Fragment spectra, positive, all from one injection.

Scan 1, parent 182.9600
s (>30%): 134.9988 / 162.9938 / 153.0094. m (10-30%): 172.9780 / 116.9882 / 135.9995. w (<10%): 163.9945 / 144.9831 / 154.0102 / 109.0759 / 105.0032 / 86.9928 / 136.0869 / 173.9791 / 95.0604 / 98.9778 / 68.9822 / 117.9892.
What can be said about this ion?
Likely calcium adduct ion: CaC6H2NO2Na+. Estimated probability 0.59. Eluted at 0.2 min.

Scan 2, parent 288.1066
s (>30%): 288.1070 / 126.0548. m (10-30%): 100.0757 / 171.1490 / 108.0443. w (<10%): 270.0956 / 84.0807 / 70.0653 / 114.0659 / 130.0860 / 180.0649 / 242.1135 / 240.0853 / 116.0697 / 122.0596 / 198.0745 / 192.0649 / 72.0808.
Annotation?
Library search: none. No formula scored well. Precursor loses H2O to 270.0956, C6H10O5 to 126.0548, C6H12O6 to 108.0443. Low-mass fragments fit 126.0548 C6H8NO2+, 114.0659 C4H8N3O+, 108.0443 C6H6NO+, 100.0757 C5H10NO+, 84.0807 C5H10N+, 72.0808 C4H10N+, 70.0653 C4H8N+. Eluted at 0.3 min.

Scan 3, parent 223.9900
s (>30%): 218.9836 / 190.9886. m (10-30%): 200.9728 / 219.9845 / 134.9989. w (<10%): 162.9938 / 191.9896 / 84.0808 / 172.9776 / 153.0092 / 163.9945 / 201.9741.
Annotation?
Reads as metal adduct ion. Estimated probability 0.58. Eluted at 0.2 min.

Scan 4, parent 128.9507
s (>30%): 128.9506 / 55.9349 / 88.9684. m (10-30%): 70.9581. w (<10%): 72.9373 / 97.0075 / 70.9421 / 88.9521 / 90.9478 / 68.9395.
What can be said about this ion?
Reads as inorganic or metal-containing ion. Estimated probability 0.80. Eluted at 0.1 min.

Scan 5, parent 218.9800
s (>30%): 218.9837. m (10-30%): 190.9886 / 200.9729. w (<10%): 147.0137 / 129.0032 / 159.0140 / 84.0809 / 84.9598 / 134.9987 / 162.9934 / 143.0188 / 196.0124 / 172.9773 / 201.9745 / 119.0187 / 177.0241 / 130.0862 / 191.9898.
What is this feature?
Reads as inorganic or metal-containing ion. A better scan would help confirm this. Estimated probability 0.78. Eluted at 0.2 min.

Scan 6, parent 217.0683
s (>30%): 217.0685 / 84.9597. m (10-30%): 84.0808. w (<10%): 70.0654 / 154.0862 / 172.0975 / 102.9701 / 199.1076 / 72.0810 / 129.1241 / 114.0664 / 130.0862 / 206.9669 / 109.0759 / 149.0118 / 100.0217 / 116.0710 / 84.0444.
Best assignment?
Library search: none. No formula scored well. Low-mass fragments fit 114.0664 C4H8N3O+, 109.0759 C6H9N2+, 84.0444 C4H6NO+, 70.0654 C4H8N+. Eluted at 0.3 min.

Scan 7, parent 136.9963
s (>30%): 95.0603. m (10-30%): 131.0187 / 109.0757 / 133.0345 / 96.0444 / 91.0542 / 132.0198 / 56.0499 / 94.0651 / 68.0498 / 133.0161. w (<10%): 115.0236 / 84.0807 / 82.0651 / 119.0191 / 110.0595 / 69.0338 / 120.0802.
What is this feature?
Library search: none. No formula scored well. Eluted at 0.2 min.

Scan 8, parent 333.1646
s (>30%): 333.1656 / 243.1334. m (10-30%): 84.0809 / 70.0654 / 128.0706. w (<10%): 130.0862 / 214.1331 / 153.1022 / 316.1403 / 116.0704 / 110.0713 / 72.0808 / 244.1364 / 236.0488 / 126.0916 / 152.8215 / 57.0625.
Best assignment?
Likely formula C14H24N2O7 ([M+H]+, ion C14H25N2O7+). A better scan would help confirm this. Estimated probability 0.73. Eluted at 0.3 min.
Peak formulas, by exact mass: 70.0654 C4H8N+; 72.0808 C4H10N+; 84.0809 C5H10N+; 116.0704 C5H10NO2+; 126.0916 C7H12NO+; 128.0706 C6H10NO2+; 130.0862 C6H12NO2+; 153.1022 C8H13N2O+; 243.1334 C11H19N2O4+; 316.1403 C14H22NO7+; 333.1656 precursor

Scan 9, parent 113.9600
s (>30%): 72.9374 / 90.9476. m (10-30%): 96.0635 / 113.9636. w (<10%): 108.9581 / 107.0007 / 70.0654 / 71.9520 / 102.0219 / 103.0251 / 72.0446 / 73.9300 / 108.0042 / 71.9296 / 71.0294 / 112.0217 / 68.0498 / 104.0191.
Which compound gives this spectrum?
Reads as inorganic or metal-containing ion. Estimated probability 0.80. Eluted at 0.2 min.

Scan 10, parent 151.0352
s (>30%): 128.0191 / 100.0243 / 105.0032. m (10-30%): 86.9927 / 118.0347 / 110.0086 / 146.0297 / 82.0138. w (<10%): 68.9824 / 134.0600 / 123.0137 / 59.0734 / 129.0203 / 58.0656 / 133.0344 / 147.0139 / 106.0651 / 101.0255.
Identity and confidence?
Likely magnesium adduct ion: MgC5H7N2O2+. Estimated probability 0.65. Eluted at 0.2 min.

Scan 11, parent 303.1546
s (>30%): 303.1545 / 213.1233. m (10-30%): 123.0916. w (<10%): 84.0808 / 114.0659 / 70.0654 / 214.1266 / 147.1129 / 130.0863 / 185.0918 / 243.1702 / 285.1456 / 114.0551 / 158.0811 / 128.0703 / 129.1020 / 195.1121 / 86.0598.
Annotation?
Best ion formula, uncertain: C13H23N2O6+. A better scan would help confirm this. Estimated probability 0.72. Eluted at 0.3 min.
Peak formulas, by exact mass: 70.0654 C4H8N+; 84.0808 C5H10N+; 123.0916 C7H11N2+; 147.1129 C6H15N2O2+; 213.1233 C10H17N2O3+; 303.1545 precursor
Chance of each structure for C13H22N2O6 [M+H]+: 0.10 Palythinol, COC1=C(NC(C)CO)CC(O)(CO)CC1=NCC(=O)O; 0.04 COC1=C(NCCO)CC(O)(CO)CC1=[N+](C)CC(=O)[O-]; 0.86 something else

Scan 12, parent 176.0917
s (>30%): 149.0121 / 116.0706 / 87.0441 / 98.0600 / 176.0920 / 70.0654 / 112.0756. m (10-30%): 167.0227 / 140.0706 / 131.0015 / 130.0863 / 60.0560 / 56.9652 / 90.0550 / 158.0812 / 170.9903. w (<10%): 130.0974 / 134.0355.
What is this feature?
Likely formula C7H13NO4 ([M+H]+, ion C7H14NO4+). Estimated probability 0.98. Eluted at 0.3 min.
Peak formulas, by exact mass: 70.0654 C4H8N+; 87.0441 C4H7O2+; 90.0550 C3H8NO2+; 98.0600 C5H8NO+; 112.0756 C6H10NO+; 116.0706 C5H10NO2+; 130.0863 C6H12NO2+; 140.0706 C7H10NO2+; 158.0812 C7H12NO3+; 176.0920 precursor
Chance of each structure for C7H13NO4 [M+H]+: 0.41 Spermidic acid, O=C(O)CCCNCCC(=O)O; 0.03 CC(CC(=O)O)NC(C)C(=O)O; 0.56 something else

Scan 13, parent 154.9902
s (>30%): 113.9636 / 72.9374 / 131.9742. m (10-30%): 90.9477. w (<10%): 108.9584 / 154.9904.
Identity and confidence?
Reads as inorganic or metal-containing ion. Estimated probability 0.80. Eluted at 0.1 min.

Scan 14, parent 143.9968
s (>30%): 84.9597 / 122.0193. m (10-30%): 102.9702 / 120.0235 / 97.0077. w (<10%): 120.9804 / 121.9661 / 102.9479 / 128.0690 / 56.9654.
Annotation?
Reads as inorganic or metal-containing ion. A better scan would help confirm this. Estimated probability 0.78. Eluted at 0.1 min.

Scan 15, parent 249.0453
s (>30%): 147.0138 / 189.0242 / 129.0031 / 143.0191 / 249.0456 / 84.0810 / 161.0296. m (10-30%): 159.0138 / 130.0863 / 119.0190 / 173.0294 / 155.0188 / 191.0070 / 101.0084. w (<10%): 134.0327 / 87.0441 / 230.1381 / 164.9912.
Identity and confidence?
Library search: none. No formula scored well. Precursor loses C2H4O2 to 189.0242. Eluted at 0.3 min.

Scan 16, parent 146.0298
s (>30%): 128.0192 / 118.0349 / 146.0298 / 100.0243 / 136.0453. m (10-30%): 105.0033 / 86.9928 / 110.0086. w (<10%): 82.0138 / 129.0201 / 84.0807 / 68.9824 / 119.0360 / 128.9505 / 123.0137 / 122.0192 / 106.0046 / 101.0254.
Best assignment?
Likely magnesium adduct ion: MgC3H8NO4+. Estimated probability 0.95. Eluted at 0.2 min.

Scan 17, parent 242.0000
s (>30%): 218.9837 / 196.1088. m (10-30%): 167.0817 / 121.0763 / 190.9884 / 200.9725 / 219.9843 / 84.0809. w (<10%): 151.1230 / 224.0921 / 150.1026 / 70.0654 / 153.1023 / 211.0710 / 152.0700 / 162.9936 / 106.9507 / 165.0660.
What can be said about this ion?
Reads as inorganic or metal-containing ion. A better scan would help confirm this. Estimated probability 0.77. Eluted at 0.3 min.

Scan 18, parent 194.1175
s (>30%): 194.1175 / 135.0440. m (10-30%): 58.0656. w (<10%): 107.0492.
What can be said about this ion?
Tentatively (4-carboxyphenyl)methyl-trimethylazanium, C[N+](C)(C)Cc1ccc(C(=O)O)cc1 (C11H16NO2, [M]+). Estimated probability 0.58. Eluted at 0.0 min.
Peak formulas, by exact mass: 58.0656 C3H8N+; 135.0440 C8H7O2+; 194.1175 precursor
Chance of each structure for C11H16NO2 [M]+: 0.58 (4-carboxyphenyl)methyl-trimethylazanium, C[N+](C)(C)Cc1ccc(C(=O)O)cc1; 0.06 (3-carboxyphenyl)methyl-trimethylazanium, C[N+](C)(C)Cc1cccc(C(=O)O)c1; 0.36 something else

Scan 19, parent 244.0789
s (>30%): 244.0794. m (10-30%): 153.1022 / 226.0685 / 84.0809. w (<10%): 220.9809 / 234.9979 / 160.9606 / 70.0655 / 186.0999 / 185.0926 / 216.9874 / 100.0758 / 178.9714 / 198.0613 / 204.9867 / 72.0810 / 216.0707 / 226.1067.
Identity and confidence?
Likely formula C8H15NO6 ([M+Na]+, ion C8H15NNaO6+). Eluted at 0.3 min.

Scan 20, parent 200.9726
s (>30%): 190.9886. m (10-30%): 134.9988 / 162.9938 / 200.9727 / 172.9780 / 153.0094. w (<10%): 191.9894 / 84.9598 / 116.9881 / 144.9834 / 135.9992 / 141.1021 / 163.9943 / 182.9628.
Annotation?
Likely calcium adduct ion: CaC8H3NO3+. Estimated probability 0.93. Eluted at 0.2 min.

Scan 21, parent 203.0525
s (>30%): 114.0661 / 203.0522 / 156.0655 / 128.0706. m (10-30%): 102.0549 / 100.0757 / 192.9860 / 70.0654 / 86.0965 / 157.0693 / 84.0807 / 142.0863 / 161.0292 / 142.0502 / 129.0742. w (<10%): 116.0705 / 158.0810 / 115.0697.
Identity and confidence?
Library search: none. No formula scored well. Eluted at 0.3 min.

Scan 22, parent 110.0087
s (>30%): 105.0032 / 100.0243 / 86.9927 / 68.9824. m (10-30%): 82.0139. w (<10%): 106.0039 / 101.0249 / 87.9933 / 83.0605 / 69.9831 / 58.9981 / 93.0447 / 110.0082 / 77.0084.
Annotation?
Likely magnesium adduct ion: MgC3H4NO2+. Estimated probability 0.96. Eluted at 0.2 min.

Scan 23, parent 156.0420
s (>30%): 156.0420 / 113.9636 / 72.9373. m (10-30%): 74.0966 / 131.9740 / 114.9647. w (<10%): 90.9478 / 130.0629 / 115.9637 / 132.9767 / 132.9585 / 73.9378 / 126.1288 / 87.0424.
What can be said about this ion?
Reads as inorganic or metal-containing ion. A better scan would help confirm this. Estimated probability 0.78. Eluted at 0.1 min.

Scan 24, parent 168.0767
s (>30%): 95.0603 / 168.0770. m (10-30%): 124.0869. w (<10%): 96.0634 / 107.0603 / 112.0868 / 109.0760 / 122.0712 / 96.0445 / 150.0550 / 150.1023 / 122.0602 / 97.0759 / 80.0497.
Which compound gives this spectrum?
[M+H]+ of C7H9N3O2, probably Spinacine, O=C(O)C1Cc2[nH]cnc2CN1. Likely class: Carboxylic acids and derivatives. Estimated probability 0.85. Eluted at 0.3 min.
Peak formulas, by exact mass: 95.0603 C5H7N2+; 124.0869 C6H10N3+; 168.0770 precursor
Chance of each structure for C7H9N3O2 [M+H]+: 0.85 Spinacine, O=C(O)C1Cc2[nH]cnc2CN1; 0.15 something else

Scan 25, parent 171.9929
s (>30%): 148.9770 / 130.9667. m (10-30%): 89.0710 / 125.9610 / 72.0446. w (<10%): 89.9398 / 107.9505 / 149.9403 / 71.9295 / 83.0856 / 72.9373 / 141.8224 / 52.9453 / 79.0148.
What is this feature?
Reads as inorganic or metal-containing ion. Estimated probability 0.80. Eluted at 0.1 min.

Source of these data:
Species: Mus musculus
Mass spectrometer: Q Exactive
Preparation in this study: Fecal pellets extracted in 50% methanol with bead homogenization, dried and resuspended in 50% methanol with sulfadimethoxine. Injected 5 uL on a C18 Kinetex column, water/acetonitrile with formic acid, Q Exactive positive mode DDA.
Sample metadata: material: feces; latitude and longitude as deposited: 40.10 N, 107.25 W; setting: normal light:dark cycle; social defeat: SD; treatment: vehicle (borate-buffered saline); method: C18 reverse phase, positive mode, Q Exactive; time: day 48; strain: C57BL/6N
Data set: ONR Primary - Stool
MassIVE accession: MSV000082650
